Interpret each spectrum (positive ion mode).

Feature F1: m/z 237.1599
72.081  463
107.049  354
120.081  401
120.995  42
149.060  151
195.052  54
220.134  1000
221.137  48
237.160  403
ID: [M+H]+ of C13H20N2O2; best candidate, uncertain: N-(4-aminobutyl)-3-(4-hydroxyphenyl)propanimidic acid, NCCCCNC(=O)CCc1ccc(O)cc1. Observed at 33 s.
Ranked candidates for C13H20N2O2 [M+H]+: N-(4-aminobutyl)-3-(4-hydroxyphenyl)propanimidic acid, NCCCCNC(=O)CCc1ccc(O)cc1 (63%); N-(4-aminobutyl)-3-(2-hydroxyphenyl)propanamide, NCCCCNC(=O)CCc1ccccc1O (3%); something else (34%)
Peaks: 237.160 precursor; 220.134 C13H18NO2+ (loss of NH3); 149.060 C9H9O2+ (loss of C4H12N2); 120.081 C8H10N+; 107.049 C7H7O+; 72.081 C4H10N+

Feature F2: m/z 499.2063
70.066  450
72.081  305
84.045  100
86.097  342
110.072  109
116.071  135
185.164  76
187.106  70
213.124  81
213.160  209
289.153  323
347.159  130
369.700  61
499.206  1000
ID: Low-mass fragments fit 116.071 C5H10NO2+, 86.097 C5H12N+, 84.045 C4H6NO+, 72.081 C4H10N+, 70.066 C4H8N+. Observed at 159 s.

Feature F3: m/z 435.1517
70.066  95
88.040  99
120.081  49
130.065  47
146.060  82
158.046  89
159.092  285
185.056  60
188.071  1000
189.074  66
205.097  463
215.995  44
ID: [M+H]+ of C19H22N4O8; probably NC(CC(=O)O)C(=O)NC(CC(=O)O)C(=O)NC(Cc1c[nH]c2ccccc12)C(=O)O or a near isomer. Observed at 119 s.
Ranked candidates for C19H22N4O8 [M+H]+: NC(CC(=O)O)C(=O)NC(CC(=O)O)C(=O)NC(Cc1c[nH]c2ccccc12)C(=O)O (72%); something else (28%)
Peaks: 205.097 C11H13N2O2+; 188.071 C11H10NO2+; 185.056 C7H9N2O4+; 159.092 C10H11N2+; 158.046 C6H8NO4+; 146.060 C9H8NO+; 130.065 C9H8N+; 120.081 C8H10N+; 88.040 C3H6NO2+; 70.066 C4H8N+

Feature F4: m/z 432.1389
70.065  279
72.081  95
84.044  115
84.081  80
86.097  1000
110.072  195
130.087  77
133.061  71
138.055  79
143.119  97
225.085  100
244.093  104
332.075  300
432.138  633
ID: Low-mass fragments fit 143.119 C7H15N2O+, 138.055 C7H8NO2+, 130.087 C6H12NO2+, 110.072 C5H8N3+, 86.097 C5H12N+, 84.081 C5H10N+, 84.044 C4H6NO+, 72.081 C4H10N+, 70.065 C4H8N+. Observed at 33 s.

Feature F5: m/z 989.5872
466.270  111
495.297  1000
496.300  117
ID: Best ion formula, uncertain: C56H77N8O8+. Observed at 144 s.
Peaks: 466.270 C27H36N3O4+

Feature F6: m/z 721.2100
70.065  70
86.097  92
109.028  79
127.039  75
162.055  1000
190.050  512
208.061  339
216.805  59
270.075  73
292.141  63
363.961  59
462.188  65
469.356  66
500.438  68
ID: Low-mass fragments fit 127.039 C6H7O3+, 109.028 C6H5O2+, 86.097 C5H12N+, 70.065 C4H8N+. Observed at 169 s.

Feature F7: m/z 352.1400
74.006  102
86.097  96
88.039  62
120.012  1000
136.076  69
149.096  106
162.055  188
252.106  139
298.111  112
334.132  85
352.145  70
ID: Low-mass fragments fit 149.096 C10H13O+, 136.076 C8H10NO+, 88.039 C3H6NO2+, 86.097 C5H12N+. Observed at 142 s.

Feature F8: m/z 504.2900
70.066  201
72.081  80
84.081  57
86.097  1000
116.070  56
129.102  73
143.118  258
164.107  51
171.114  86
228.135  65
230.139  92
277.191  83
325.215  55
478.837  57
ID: Low-mass fragments fit 164.107 C10H14NO+, 143.118 C7H15N2O+, 129.102 C6H13N2O+, 116.070 C5H10NO2+, 86.097 C5H12N+, 84.081 C5H10N+, 72.081 C4H10N+, 70.066 C4H8N+. Observed at 146 s.

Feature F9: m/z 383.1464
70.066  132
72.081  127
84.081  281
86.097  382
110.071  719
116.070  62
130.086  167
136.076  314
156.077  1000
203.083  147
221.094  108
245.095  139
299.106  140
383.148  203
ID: Losses from the precursor: C6H10O5 to 221.094, C6H12O6 to 203.083. Low-mass fragments fit 156.077 C6H10N3O2+, 136.076 C8H10NO+, 130.086 C6H12NO2+, 116.070 C5H10NO2+, 110.071 C5H8N3+, 86.097 C5H12N+, 84.081 C5H10N+, 72.081 C4H10N+, 70.066 C4H8N+. Observed at 27 s.

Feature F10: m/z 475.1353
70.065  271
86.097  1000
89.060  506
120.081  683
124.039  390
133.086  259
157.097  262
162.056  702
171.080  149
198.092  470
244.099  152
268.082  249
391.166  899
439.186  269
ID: Formula candidates: C23H27N2O5S2+ 0.38. Low-mass fragments fit 157.097 C7H13N2O2+, 133.086 C6H13O3+, 124.039 C6H6NO2+, 120.081 C8H10N+, 89.060 C4H9O2+, 86.097 C5H12N+, 70.065 C4H8N+. Observed at 162 s.

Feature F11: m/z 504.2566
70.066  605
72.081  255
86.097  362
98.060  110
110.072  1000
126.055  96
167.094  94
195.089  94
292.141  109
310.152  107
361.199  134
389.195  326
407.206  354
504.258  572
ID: Low-mass fragments fit 110.072 C5H8N3+, 98.060 C5H8NO+, 86.097 C5H12N+, 72.081 C4H10N+, 70.066 C4H8N+. Observed at 158 s.

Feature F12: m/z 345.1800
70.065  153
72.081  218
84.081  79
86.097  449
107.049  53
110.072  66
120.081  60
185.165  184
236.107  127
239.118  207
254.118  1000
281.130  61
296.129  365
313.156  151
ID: Best ion formula, uncertain: C19H25N2O4+. Observed at 171 s.
Peaks: 313.156 C18H21N2O3+ (loss of CH4O); 296.129 C18H18NO3+ (loss of CH7NO); 281.130 C17H17N2O2+ (loss of C2H8O2); 254.118 C16H16NO2+ (loss of C3H9NO2); 239.118 C15H15N2O+; 236.107 C16H14NO+; 120.081 C8H10N+; 107.049 C7H7O+; 86.097 C5H12N+; 84.081 C5H10N+; 72.081 C4H10N+; 70.065 C4H8N+

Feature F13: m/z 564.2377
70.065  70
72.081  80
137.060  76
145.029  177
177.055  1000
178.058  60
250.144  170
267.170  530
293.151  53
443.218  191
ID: Formula candidates: C27H38N3O8S+ 0.19. Low-mass fragments fit 72.081 C4H10N+, 70.065 C4H8N+. Observed at 154 s.

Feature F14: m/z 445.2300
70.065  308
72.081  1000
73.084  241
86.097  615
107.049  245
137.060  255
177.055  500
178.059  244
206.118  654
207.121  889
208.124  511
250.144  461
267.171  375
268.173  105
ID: Low-mass fragments fit 137.060 C8H9O2+, 107.049 C7H7O+, 86.097 C5H12N+, 72.081 C4H10N+, 70.065 C4H8N+. Observed at 172 s.

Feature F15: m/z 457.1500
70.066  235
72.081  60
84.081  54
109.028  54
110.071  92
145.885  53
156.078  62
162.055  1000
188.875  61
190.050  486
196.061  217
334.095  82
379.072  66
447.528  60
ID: Formula candidates: C25H21N4O5+ 0.10. Low-mass fragments fit 110.071 C5H8N3+, 84.081 C5H10N+, 72.081 C4H10N+, 70.066 C4H8N+. Observed at 37 s.

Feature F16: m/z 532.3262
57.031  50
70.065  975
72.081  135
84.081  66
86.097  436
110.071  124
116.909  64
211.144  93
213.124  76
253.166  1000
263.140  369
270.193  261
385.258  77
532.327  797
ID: Low-mass fragments fit 110.071 C5H8N3+, 86.097 C5H12N+, 84.081 C5H10N+, 72.081 C4H10N+, 70.065 C4H8N+. Observed at 162 s.

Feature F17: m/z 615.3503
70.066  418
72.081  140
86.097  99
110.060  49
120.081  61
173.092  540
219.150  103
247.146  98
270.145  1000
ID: Low-mass fragments fit 173.092 C7H13N2O3+, 120.081 C8H10N+, 86.097 C5H12N+, 72.081 C4H10N+, 70.066 C4H8N+. Observed at 169 s.

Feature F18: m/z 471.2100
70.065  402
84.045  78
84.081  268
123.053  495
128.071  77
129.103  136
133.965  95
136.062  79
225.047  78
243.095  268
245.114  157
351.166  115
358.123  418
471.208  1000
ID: Low-mass fragments fit 136.062 C5H6N5+, 129.103 C6H13N2O+, 128.071 C6H10NO2+, 84.081 C5H10N+, 84.045 C4H6NO+, 70.065 C4H8N+. Observed at 32 s.

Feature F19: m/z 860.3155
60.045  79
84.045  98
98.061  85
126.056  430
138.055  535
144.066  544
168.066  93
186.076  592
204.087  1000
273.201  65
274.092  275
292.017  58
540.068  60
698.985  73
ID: Tentatively CC(=O)NC1C(OCC2OC(O)C(NC(C)=O)C(OC3OC(COC4(C(=O)O)CC(O)C(NC(C)=O)C(C(O)C(O)CO)O4)C(O)C(O)C3O)C2O)OC(CO)C(O)C1O or a related isomer (C33H55N3O24, [M+H-H2O]+). Likely class: Organooxygen compounds. Observed at 28 s.
Peaks: 540.068 C14H22NO21+; 274.092 C11H16NO7+; 204.087 C8H14NO5+; 186.076 C8H12NO4+; 168.066 C8H10NO3+; 144.066 C6H10NO3+; 138.055 C7H8NO2+; 126.056 C6H8NO2+; 98.061 C5H8NO+; 84.045 C4H6NO+; 60.045 C2H6NO+

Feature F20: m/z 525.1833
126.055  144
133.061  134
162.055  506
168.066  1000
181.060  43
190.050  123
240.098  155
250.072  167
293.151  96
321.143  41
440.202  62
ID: Low-mass fragments fit 168.066 C8H10NO3+, 126.055 C6H8NO2+. Observed at 31 s.

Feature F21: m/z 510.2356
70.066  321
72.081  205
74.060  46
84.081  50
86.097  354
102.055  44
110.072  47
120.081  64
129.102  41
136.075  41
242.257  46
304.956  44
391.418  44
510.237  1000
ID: Best ion formula, uncertain: C26H37KN3O5+. Another ion of the same compound would help confirm this. Observed at 168 s.
Peaks: 510.237 precursor; 136.075 C8H10NO+; 129.102 C6H13N2O+; 120.081 C8H10N+; 110.072 C5H8N3+; 102.055 C4H8NO2+; 86.097 C5H12N+; 84.081 C5H10N+; 74.060 C3H8NO+; 72.081 C4H10N+; 70.066 C4H8N+

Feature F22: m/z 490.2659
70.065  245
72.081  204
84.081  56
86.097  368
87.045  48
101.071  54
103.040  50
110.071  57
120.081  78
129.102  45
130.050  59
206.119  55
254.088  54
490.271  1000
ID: Formula candidates: C24H36N5O6+ 0.23. Low-mass fragments fit 130.050 C5H8NO3+, 129.102 C6H13N2O+, 120.081 C8H10N+, 110.071 C5H8N3+, 103.040 C4H7O3+, 101.071 C4H9N2O+, 87.045 C4H7O2+, 86.097 C5H12N+, 84.081 C5H10N+, 72.081 C4H10N+, 70.065 C4H8N+. Observed at 166 s.

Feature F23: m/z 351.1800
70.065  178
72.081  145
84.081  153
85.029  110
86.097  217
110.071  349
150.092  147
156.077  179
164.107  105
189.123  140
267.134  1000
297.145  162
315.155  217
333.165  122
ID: Low-mass fragments fit 164.107 C10H14NO+, 156.077 C6H10N3O2+, 150.092 C9H12NO+, 110.071 C5H8N3+, 86.097 C5H12N+, 85.029 C4H5O2+, 84.081 C5H10N+, 72.081 C4H10N+, 70.065 C4H8N+. Observed at 22 s.

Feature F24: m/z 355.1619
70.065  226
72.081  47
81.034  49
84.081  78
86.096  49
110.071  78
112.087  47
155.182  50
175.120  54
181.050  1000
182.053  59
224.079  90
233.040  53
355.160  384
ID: Best ion formula, uncertain: C15H23N4O6+. Another ion of the same compound would help confirm this. Observed at 38 s.
Peaks: 355.160 precursor; 181.050 C9H9O4+; 175.120 C6H15N4O2+; 112.087 C5H10N3+; 110.071 C5H8N3+; 86.096 C5H12N+; 84.081 C5H10N+; 81.034 C5H5O+; 72.081 C4H10N+; 70.065 C4H8N+

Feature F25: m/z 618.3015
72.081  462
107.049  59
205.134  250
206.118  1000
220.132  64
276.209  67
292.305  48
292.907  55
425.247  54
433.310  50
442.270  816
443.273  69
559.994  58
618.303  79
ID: Losses from the precursor: C6H8O6 to 442.270. Low-mass fragments fit 107.049 C7H7O+, 72.081 C4H10N+. Observed at 145 s.

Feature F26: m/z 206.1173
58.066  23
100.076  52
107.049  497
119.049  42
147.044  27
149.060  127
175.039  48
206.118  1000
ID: C12H16NO2+; most likely C12H15NO2 as [M+H]+. No structure assigned. Observed at 163 s.
Ranked candidates: N-cyclopropyl-3-(4-hydroxyphenyl)propanamide, O=C(CCc1ccc(O)cc1)NC1CC1 as [M+H]+ (24%); O=C(CCc1ccc(O)cc1)NCCCO as [M+H-H2O]+ (in silico) (3%); something else (73%)
Peaks: 206.118 precursor; 149.060 C9H9O2+ (loss of C3H7N); 147.044 C9H7O2+ (loss of C3H9N); 119.049 C8H7O+ (loss of C4H9NO); 107.049 C7H7O+ (loss of C5H9NO); 100.076 C5H10NO+; 58.066 C3H8N+

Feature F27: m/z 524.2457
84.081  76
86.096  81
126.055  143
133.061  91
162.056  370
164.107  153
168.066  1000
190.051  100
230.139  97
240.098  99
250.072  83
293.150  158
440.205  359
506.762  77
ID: Low-mass fragments fit 164.107 C10H14NO+, 126.055 C6H8NO2+, 86.096 C5H12N+, 84.081 C5H10N+. Observed at 33 s.

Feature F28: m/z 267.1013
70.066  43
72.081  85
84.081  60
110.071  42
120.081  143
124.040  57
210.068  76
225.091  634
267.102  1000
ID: Formula candidates: C12H16ClN4O+ 0.08; C9H19N2O5S+ 0.08. Losses from the precursor: C2H2O to 225.091. Low-mass fragments fit 120.081 C8H10N+, 110.071 C5H8N3+, 84.081 C5H10N+, 72.081 C4H10N+, 70.066 C4H8N+. Observed at 144 s.

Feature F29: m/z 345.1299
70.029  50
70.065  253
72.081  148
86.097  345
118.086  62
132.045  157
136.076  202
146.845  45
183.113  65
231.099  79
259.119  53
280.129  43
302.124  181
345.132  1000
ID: Formula candidates: C14H21N2O8+ 0.57; C15H25N2O3S2+ 0.27. If right, neutral C14H20N2O8, [M+H]+. Under C14H21N2O8+: fragment formulas: 302.124 C13H20NO7+, 259.119 C12H19O6+, 231.099 C9H15N2O5+, 183.113 C9H15N2O2+, 136.076 C8H10NO+, 132.045 C8H6NO+, 118.086 C5H12NO2+, 86.097 C5H12N+, 72.081 C4H10N+, 70.065 C4H8N+, 70.029 C3H4NO+. Losses from the precursor: HNCO to 302.124. Observed at 43 s.

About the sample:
Source: Mus musculus
Acquired on: Q Exactive
Study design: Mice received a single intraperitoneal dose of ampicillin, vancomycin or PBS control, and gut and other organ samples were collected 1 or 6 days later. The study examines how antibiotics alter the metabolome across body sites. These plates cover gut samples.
Extract: methanol-water (1:1)
Method: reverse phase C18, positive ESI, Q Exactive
Data set: ABX 3D Mouse Plates 1-16
Repository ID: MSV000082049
